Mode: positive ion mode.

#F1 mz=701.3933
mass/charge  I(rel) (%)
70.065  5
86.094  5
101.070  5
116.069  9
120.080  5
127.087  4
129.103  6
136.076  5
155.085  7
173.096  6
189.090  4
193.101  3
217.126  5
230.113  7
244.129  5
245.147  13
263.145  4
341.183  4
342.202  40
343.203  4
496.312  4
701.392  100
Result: Low-mass fragments fit 129.103 C6H13N2O+, 70.065 C4H8N+. Ranked ion formulas (unconfirmed): C38H50FN8O4+, score 0.18. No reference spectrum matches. It comes off at 212 s.

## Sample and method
Organism or sample type: Acinonyx jubatus
Acquired on: maXis
Project: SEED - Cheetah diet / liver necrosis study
